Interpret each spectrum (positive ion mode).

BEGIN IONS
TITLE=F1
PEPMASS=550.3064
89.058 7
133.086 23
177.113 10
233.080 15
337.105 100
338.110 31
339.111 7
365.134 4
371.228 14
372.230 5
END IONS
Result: Ion formula C22H48NO14+; adduct and structure open. A better scan would help confirm this. Some main peaks are unassigned, so the spectrum may be mixed. Elutes at 161 s.

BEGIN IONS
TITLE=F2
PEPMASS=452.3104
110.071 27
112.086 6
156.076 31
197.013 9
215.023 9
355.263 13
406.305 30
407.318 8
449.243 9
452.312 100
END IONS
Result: Ion C24H42N3O5+, likely [M+H]+ of C24H41N3O5; structure open. Class: Carboxylic acids and derivatives. A better scan would help confirm this. Elutes at 267 s.
Peak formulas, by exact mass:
- 452.312: C24H42N3O5+ precursor
- 406.305: C23H40N3O3+ (loss of CH2O2)
- 156.076: C6H10N3O2+
- 112.086: C5H10N3+
- 110.071: C5H8N3+
Possible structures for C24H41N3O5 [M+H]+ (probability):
- O=C(O)CCCCCCCCCCCCCCCCC(=O)NC(Cc1cnc[nH]1)C(=O)O (in silico) (11%)
- O=C(CCCCCCCC1OC1CCCCCCCCO)NC(Cc1cnc[nH]1)C(=O)O (in silico) (4%)
- something else (85%)

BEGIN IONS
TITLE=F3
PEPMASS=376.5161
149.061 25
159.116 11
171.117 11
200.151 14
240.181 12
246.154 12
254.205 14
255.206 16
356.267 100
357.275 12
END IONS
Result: Fragments with one fitting formula: 171.117 C13H15+. Elutes at 313 s.

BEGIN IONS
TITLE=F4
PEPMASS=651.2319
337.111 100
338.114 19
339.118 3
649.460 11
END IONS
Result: Tentative formulas, best first: C31H39O15+ 0.12. Elutes at 440 s.

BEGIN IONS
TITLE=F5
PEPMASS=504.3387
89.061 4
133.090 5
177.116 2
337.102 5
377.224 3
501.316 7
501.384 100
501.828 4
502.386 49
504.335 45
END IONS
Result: Best ion formula, uncertain: C22H50NO11+. The call may need more than this one scan. Some main peaks are unassigned, so the spectrum may be mixed. Elutes at 473 s.

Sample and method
Organism or sample type: Homo sapiens
Instrument: maXis
Preparation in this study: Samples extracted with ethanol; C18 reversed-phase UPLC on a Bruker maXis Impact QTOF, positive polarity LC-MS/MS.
Clinical group: healthy late preterm infant
Method: C18 RP-UPLC maXis Impact positive mode
Material: feces
MassIVE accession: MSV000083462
